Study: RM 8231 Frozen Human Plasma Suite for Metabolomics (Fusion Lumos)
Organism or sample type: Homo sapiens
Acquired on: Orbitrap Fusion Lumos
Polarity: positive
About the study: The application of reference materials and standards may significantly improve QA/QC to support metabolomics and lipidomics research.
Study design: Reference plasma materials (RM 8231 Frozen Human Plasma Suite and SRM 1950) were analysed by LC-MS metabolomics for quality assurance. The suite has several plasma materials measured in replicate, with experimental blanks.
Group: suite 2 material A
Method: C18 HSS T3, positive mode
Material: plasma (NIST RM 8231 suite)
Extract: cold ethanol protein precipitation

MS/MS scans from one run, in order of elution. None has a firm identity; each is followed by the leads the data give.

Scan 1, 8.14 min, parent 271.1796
over 70%: 182.0955 [C13H12N+]
30 to 70%: 167.0720 [C12H9N+•]
10 to 30%: 57.0694 [C4H9+], 84.9590
up to 10%: 55.0539 [C4H7+], 56.9646, 67.0538, 69.0693 [C5H9+], 71.0849 [C5H11+], 72.0802, 81.0692 [C6H9+], 83.0848 [C6H11+], 85.1004, 90.0906 [C4H12NO+], 91.0543, 95.0846 [C7H11+], 109.1003, 119.0846, 121.0996, 187.0276
Call: [M+H]+ of C17H22N2O; best candidate, uncertain: Doxylamine, CN(C)CCOC(C)(c1ccccc1)c1ccccn1. Class: Benzene and substituted derivatives. Confidence 0.68.
Candidates for C17H22N2O [M+H]+, with the chance of each: Doxylamine, CN(C)CCOC(C)(c1ccccc1)c1ccccn1 (68%); other (32%)

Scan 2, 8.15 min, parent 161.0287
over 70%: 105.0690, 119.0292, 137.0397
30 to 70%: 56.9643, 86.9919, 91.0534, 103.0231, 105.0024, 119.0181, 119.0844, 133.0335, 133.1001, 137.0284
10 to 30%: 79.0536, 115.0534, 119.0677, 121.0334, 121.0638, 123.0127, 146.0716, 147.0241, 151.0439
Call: Precursor loses CO to 133.0335, C2H2O to 119.0181. By mass alone: 115.0534 C9H7+.

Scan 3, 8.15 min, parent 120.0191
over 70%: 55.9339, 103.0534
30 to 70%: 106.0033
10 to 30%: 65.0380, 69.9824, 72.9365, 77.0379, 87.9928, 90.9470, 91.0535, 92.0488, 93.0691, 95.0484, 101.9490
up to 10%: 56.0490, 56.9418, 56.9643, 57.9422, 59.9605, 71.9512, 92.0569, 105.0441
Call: Precursor loses CH4O to 87.9928. By mass alone: 65.0380 C5H5+, 56.0490 C3H6N+.

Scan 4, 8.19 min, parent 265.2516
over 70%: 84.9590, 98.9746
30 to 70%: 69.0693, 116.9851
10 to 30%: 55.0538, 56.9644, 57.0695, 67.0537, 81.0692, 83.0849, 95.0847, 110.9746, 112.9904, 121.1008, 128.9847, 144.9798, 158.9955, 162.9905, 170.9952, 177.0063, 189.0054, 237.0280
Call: The ion is C18H33O+. Much of the strong signal is not assigned to this ion.

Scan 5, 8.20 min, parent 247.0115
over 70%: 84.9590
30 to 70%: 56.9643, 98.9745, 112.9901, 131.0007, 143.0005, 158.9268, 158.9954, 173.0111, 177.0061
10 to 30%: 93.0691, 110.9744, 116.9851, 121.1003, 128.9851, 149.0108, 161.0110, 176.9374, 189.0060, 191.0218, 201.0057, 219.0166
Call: Reads as calcium adduct ion (CaC7H11O7+). Confidence 0.58.

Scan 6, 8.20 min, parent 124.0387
over 70%: 96.0436 [C5H6NO+], 112.0385, 124.0384 [precursor]
30 to 70%: 59.9298, 80.0488 [C5H6N+], 81.0521
10 to 30%: 59.9400, 68.0489 [C4H6N+], 69.0441, 97.0470
up to 10%: 53.0382 [C4H5+], 54.0335 [C3H4N+], 55.0286, 55.0538, 67.0285, 78.0331 [C5H4N+], 79.0367, 79.0536, 82.0644, 94.0279, 96.0799, 109.9661
Call: C6H6NO2+; most likely C6H5NO2 as [M+H]+. No structure assigned. Confidence 0.79.

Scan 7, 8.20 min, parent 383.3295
over 70%: 383.3295 [precursor]
10 to 30%: 57.0693 [C4H9+], 81.0690 [C6H9+], 95.0846 [C7H11+]
up to 10%: 69.0691 [C5H9+], 71.0848 [C5H11+], 83.0848 [C6H11+], 107.0483 [C7H7O+], 107.0838 [C8H11+], 107.9654, 109.1005 [C8H13+], 111.1159 [C8H15+], 135.0014, 135.1156 [C10H15+], 147.1155 [C11H15+], 149.1315 [C11H17+], 157.0998 [C12H13+], 161.0950 [C11H13O+], 163.1483, 175.1101 [C12H15O+], 247.2408 [C18H31+], 327.0765
Call: Tentatively 3,5-cholestadien-7-one, CC(C)CCCC(C)C1CCC2C3C(=O)C=C4C=CCCC4(C)C3CCC12C or a related isomer (C27H42O, [M+H]+). Class: Steroids and steroid derivatives. Confidence 0.51.
Candidates for C27H42O [M+H]+, with the chance of each: 3,5-cholestadien-7-one, CC(C)CCCC(C)C1CCC2C3C(=O)C=C4C=CCCC4(C)C3CCC12C (41%); CC(C)CCCC(C)C1CCC2C3=CC=C4CC(=O)CCC4(C)C3CCC21C (20%); CC(C)CCCC(C)C1CCC2C3=CC(=O)C4CC=CCC4(C)C3CCC21C (6%); other (33%)

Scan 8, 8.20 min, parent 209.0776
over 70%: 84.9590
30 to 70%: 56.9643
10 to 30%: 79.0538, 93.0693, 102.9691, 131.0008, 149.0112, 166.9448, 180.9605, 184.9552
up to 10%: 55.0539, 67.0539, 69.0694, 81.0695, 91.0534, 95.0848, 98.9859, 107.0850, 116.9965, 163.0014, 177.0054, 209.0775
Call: Tentative composition C9H14NaO4+. This ion alone may not settle the call. Much of the strong signal is not assigned to this ion.

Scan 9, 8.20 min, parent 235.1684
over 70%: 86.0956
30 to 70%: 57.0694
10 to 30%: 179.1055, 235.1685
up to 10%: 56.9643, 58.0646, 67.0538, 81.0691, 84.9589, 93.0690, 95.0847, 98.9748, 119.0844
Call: Precursor loses C4H8 to 179.1055. By mass alone: 86.0956 C5H12N+, 57.0694 C4H9+.

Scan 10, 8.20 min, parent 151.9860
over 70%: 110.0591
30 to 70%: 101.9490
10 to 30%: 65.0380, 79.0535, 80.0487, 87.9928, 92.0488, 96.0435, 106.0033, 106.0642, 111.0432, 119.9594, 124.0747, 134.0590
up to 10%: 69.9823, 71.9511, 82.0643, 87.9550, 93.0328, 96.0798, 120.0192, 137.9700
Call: Precursor loses CH4O to 119.9594.

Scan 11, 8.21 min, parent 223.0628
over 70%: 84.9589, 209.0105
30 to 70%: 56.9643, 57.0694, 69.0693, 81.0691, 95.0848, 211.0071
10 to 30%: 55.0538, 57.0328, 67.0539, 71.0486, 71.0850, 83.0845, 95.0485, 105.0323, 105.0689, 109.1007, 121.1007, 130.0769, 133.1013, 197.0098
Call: By mass alone: 105.0689 C8H9+, 105.0323 C7H5O+, 95.0848 C7H11+, 95.0485 C6H7O+, 83.0845 C6H11+, 81.0691 C6H9+, 71.0850 C5H11+, 71.0486 C4H7O+, 69.0693 C5H9+, 67.0539 C5H7+, 57.0694 C4H9+, 57.0328 C3H5O+, 55.0538 C4H7+.

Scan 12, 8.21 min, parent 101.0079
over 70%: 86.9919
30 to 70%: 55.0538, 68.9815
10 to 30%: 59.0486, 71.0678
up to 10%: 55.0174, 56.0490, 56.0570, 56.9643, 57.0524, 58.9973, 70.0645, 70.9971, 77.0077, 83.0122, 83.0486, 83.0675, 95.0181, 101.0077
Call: Reads as magnesium adduct ion (MgC2H5O3+). Confidence 0.97.

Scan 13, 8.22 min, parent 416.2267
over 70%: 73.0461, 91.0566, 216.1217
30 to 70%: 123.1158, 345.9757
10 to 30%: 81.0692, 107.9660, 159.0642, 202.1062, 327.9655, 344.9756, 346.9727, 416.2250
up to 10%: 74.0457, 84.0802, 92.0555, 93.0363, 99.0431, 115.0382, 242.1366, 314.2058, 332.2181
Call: By mass alone: 159.0642 C7H11O4+, 123.1158 C9H15+, 115.0382 C5H7O3+, 99.0431 C5H7O2+, 84.0802 C5H10N+, 81.0692 C6H9+.

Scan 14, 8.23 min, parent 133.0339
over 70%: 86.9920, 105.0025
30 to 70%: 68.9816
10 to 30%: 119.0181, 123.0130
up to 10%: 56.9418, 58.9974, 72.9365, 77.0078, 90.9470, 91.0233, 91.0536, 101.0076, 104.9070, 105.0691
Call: Reads as magnesium adduct ion (MgC3H9O4+). Confidence 0.97.

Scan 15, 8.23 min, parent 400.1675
over 70%: 269.0731 [C15H13N2OS+]
10 to 30%: 295.0888 [C17H15N2OS+], 400.1673 [precursor]
up to 10%: 158.1168 [C8H16NO2+], 208.0985, 226.0311 [C13H8NOS+], 236.0937, 237.1013 [C15H13N2O+]
Call: [M+H]+ of C21H25N3O3S; best candidate, uncertain: 7-Hydroxy Quetiapine, OCCOCCN1CCN(C2=Nc3ccc(O)cc3Sc3ccccc32)CC1. Class: Benzothiazepines. Confidence 0.68.
Candidates for C21H25N3O3S [M+H]+, with the chance of each: 7-Hydroxy Quetiapine, OCCOCCN1CCN(C2=Nc3ccc(O)cc3Sc3ccccc32)CC1 (68%); Quetiapine Sulfoxide, [O-][S+]1c2ccccc2N=C(N2CCN(CCOCCO)CC2)c2ccccc21 (6%); OCCOCCN1CCN(C2=Nc3cc(O)ccc3Sc3ccccc32)CC1 (4%); other (22%)

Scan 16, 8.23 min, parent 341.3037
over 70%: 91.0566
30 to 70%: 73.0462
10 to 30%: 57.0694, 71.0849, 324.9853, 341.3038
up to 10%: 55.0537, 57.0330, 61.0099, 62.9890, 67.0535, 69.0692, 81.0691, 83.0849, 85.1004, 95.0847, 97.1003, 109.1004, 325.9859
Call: The ion is C21H41O3+. A better scan would help confirm this. Much of the strong signal is not assigned to this ion.

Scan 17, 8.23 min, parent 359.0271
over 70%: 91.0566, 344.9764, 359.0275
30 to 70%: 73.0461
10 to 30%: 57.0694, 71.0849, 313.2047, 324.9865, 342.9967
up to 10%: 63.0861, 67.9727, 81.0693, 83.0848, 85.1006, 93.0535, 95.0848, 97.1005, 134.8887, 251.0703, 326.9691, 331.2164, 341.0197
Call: By mass alone: 95.0848 C7H11+, 85.1006 C6H13+, 81.0693 C6H9+, 71.0849 C5H11+, 57.0694 C4H9+.

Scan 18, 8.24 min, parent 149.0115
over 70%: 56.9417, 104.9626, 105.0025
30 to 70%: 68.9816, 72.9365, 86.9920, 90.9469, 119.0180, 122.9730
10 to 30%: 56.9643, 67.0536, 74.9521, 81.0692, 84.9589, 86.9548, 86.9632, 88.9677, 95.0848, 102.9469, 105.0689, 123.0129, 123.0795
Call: Reads as iron adduct ion (FeCH9N4O+). Confidence 0.97.

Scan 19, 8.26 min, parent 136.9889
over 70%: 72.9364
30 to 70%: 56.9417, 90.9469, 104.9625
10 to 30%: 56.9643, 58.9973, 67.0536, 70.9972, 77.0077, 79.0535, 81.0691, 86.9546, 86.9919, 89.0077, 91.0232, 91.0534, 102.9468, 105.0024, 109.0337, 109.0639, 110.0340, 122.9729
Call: Reads as iron adduct ion (FeC2H9O3+). Confidence 0.97.

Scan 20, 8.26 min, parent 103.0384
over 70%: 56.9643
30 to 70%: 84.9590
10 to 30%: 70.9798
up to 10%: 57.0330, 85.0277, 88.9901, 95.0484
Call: Tentative composition C4H7O3+. The call may need more than this one scan. Much of the strong signal is not assigned to this ion.

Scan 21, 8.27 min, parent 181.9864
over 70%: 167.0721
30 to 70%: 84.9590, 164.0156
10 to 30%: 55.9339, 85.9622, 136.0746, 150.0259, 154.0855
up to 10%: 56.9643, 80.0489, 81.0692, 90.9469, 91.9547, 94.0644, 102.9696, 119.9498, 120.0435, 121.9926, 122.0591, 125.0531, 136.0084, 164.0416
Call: Not annotated.

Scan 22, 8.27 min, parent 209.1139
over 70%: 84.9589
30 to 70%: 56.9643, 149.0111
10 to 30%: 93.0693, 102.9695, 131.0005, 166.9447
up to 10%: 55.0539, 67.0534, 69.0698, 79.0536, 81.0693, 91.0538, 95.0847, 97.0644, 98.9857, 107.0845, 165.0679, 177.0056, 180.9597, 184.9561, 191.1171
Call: The ion is C10H18NaO3+. Much of the strong signal is not assigned to this ion.
